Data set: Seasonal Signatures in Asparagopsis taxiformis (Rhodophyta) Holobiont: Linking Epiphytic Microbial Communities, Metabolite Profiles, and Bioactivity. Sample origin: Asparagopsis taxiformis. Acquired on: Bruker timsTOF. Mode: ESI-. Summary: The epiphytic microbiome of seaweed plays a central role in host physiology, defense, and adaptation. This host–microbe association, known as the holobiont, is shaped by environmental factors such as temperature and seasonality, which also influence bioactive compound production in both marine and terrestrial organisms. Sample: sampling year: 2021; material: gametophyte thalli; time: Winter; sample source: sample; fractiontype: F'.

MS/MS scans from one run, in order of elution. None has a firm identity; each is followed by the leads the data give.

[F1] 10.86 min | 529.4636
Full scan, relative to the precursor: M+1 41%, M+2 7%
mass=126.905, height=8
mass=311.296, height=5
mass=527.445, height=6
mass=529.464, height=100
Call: Likely formula C35H62O3 ([M-H]-, ion C35H61O3-).

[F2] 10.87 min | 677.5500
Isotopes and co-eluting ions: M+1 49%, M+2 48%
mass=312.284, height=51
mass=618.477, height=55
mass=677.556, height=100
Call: Reads as inorganic or metal-containing ion. This scan alone may not settle the call.

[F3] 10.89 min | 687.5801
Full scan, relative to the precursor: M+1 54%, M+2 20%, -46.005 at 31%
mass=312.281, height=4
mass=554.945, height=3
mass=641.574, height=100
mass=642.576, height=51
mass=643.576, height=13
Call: Reads as inorganic or metal-containing ion.

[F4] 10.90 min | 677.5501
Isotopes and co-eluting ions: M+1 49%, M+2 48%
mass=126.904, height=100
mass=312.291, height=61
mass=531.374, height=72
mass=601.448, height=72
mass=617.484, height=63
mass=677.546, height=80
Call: Reads as inorganic or metal-containing ion. This scan alone may not settle the call.

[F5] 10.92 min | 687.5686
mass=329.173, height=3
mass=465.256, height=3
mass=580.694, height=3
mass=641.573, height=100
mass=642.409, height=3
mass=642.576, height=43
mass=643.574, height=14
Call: Reads as inorganic or metal-containing ion.

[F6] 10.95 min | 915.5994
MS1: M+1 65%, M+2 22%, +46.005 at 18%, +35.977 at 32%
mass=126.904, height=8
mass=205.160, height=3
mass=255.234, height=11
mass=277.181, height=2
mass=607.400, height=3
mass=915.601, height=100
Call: Best ion formula, uncertain: C56H83O10-. This scan alone may not settle the call.

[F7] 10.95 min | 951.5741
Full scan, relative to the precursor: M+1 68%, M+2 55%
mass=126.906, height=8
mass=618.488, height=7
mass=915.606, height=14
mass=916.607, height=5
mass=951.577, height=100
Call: Best ion formula, uncertain: C56H84ClO10-. Another ion of the same compound would help confirm this.

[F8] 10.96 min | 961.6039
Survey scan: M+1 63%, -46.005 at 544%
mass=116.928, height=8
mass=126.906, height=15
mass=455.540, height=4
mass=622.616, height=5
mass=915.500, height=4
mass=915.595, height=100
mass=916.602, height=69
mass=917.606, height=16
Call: Best ion formula, uncertain: C50H90O15P-.
Assigned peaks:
- 915.595 C49H88O13P- (loss of CH2O2)
- 916.602 C49H89O13P-•

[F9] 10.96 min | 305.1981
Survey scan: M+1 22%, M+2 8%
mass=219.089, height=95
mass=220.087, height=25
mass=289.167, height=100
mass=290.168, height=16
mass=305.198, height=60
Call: Best ion formula, uncertain: C15H29O6-. This scan alone may not settle the call.

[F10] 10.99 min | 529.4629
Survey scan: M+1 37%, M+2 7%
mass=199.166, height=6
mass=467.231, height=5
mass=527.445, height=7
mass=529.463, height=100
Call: Best ion formula, uncertain: C35H61O3-. This scan alone may not settle the call.

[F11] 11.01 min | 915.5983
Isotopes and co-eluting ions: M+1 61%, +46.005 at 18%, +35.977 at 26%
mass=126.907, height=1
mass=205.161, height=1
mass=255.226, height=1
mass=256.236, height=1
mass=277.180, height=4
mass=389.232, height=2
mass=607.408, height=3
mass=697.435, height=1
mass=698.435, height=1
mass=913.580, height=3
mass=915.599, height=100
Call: Best ion formula, uncertain: C56H83O10-. This scan alone may not settle the call.

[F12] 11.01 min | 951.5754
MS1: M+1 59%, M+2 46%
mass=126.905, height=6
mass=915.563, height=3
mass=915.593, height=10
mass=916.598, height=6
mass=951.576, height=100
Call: Best ion formula, uncertain: C56H84ClO10-. Another ion of the same compound would help confirm this.

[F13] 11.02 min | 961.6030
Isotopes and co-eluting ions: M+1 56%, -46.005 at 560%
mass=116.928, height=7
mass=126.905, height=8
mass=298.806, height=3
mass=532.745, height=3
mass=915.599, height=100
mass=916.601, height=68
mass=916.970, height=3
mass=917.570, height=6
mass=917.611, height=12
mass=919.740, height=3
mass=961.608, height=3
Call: Best ion formula, uncertain: C50H90O15P-.
Assigned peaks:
- 915.599 C49H88O13P- (loss of CH2O2)
- 917.611 C49H90O13P- (loss of CO2)
- 961.608 C50H90O15P- precursor

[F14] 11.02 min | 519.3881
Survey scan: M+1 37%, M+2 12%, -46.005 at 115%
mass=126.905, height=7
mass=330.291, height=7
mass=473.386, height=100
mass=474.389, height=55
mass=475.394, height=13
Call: Best ion formula, uncertain: C28H55O8-.
Assigned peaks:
- 473.386 C27H53O6- (loss of CH2O2)

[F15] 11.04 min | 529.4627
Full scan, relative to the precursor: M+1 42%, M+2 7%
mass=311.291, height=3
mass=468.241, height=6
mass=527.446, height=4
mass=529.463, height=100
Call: Best ion formula, uncertain: C35H61O3-.
